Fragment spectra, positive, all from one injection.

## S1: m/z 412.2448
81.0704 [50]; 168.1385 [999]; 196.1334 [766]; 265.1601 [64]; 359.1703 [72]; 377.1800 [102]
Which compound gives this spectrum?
Tentative formulas, best first: C20H34N3O6+, score 0.83. If right, neutral C20H33N3O6, [M+H]+. If C20H34N3O6+: fragments: 265.1601 C19H21O+, 196.1334 C11H18NO2+, 168.1385 C10H18NO+, 81.0704 C6H9+. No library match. Elutes at 2.6 min.

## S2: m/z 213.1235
84.9606 [42]; 88.0760 [109] = C4H10NO+ (loss of C6H7NO2); 93.0702 [55] = C7H9+ (loss of C3H8N2O3); 116.0708 [510] = C5H10NO2+ (loss of C5H7NO); 121.1023 [56] = C9H13+ (loss of CH4N2O3); 153.0919 [75] = C9H13O2+ (loss of CH4N2O); 192.0439 [35]; 195.1392 [57]; 213.1240 [999] = C10H17N2O3+ (precursor)
Identity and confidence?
Ion C10H17N2O3+, likely [M+H]+ of C10H16N2O3; structure open. Elutes at 2.6 min.

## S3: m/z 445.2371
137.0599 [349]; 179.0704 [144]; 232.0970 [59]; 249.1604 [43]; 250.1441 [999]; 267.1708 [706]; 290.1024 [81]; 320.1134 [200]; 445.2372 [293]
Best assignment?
Tentative formulas, best first: C21H37N2O6S+, score 0.34; C24H34ClN4O2+, score 0.15. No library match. Elutes at 2.7 min.

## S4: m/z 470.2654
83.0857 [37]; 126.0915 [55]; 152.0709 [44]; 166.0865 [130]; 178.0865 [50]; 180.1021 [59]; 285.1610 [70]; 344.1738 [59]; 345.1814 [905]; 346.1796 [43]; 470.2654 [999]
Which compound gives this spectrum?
Tentative formulas, best first: C26H36N3O5+, score 0.57. If C26H36N3O5+: fragments: 346.1796 C23H24NO2+, 345.1814 C19H25N2O4+, 285.1610 C17H21N2O2+, 180.1021 C10H14NO2+, 178.0865 C10H12NO2+, 166.0865 C9H12NO2+, 152.0709 C8H10NO2+, 126.0915 C7H12NO+, 83.0857 C6H11+. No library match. Elutes at 2.7 min.

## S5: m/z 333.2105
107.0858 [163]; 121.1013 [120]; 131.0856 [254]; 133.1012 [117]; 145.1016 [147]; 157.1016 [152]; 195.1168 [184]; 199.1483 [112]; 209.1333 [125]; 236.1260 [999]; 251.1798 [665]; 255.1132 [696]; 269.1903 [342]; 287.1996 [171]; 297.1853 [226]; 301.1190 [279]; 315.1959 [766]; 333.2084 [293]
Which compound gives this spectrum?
Small ions: 157.1016 C12H13+, 145.1016 C11H13+, 133.1012 C10H13+, 131.0856 C10H11+, 121.1013 C9H13+, 107.0858 C8H11+. No confident formula. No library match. Elutes at 2.7 min.

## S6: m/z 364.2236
110.0601 [49] = C6H8NO+; 148.0759 [763] = C9H10NO+; 166.0865 [999] = C9H12NO2+ (loss of C10H18N2O2); 193.1341 [47] = C11H17N2O+ (loss of C8H13NO3); 194.0815 [389] = C10H12NO3+ (loss of C9H18N2O); 207.1132 [46] = C11H15N2O2+ (loss of C8H15NO2); 221.1288 [53] = C12H17N2O2+ (loss of C7H13NO2); 231.1508 [53]; 273.1601 [442] = C16H21N2O2+ (loss of C3H9NO2); 291.1714 [111] = C16H23N2O3+ (loss of C3H7NO); 292.2022 [52] = C16H26N3O2+ (loss of C3H4O2); 301.1549 [533] = C17H21N2O3+ (loss of C2H9NO); 319.1658 [504] = C17H23N2O4+ (loss of C2H7N); 336.1923 [120] = C17H26N3O4+ (loss of C2H4)
Identity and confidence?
Ion formula probably C19H30N3O4+. This spectrum alone may not be enough to confirm it. Elutes at 2.7 min.
Possible structures for C19H29N3O4 [M+H]+ (probability): 0.18 Val-Val-Phe, CC(C)C(N)C(=O)NC(C(=O)NC(Cc1ccccc1)C(=O)O)C(C)C; 0.82 not listed

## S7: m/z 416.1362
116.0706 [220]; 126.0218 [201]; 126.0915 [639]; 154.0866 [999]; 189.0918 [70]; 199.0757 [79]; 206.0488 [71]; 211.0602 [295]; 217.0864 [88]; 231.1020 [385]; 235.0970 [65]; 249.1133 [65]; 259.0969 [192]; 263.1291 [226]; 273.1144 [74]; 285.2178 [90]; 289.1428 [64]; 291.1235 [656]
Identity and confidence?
Small ions: 154.0866 C8H12NO2+, 126.0915 C7H12NO+, 116.0706 C5H10NO2+. Tentative formulas, best first: C18H26NO8S+, score 0.19. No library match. Elutes at 2.7 min.

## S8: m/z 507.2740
85.0287 [218] = C4H5O2+; 93.0701 [51] = C7H9+; 95.0858 [36] = C7H11+; 119.0859 [90] = C9H11+; 123.0806 [42] = C8H11O+; 126.0222 [246] = C2H8NO3S+; 137.0961 [64] = C9H13O+; 144.1022 [132] = C7H14NO2+; 162.1127 [42] = C7H16NO3+; 175.1483 [102] = C13H19+; 185.1328 [104] = C14H17+; 203.1436 [119] = C14H19O+; 221.1540 [211] = C14H21O2+; 346.1687 [59] = C16H28NO5S+ (loss of C7H15NO3); 378.1540 [34]; 381.2754 [69] = C21H37N2O4+ (loss of C2H6O4S); 382.2592 [360] = C21H36NO5+ (loss of C2H7NO3S); 507.2741 [999] = C23H43N2O8S+ (precursor)
What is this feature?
Ion C23H43N2O8S+, likely [M+H]+ of C23H42N2O8S; structure open. Elutes at 2.8 min.
Possible structures for C23H42N2O8S [M+H]+ (probability): 0.11 C[N+](C)(C)CC(CC(=O)[O-])OC(=O)CCCCCCCC=CCCCC(=O)NCCS(=O)(=O)O (in silico); 0.89 not listed

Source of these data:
Sample origin: Mus musculus
Instrument: Q Exactive
Material: feces
Study: IHCair BSH mouse fecal QE
Tags: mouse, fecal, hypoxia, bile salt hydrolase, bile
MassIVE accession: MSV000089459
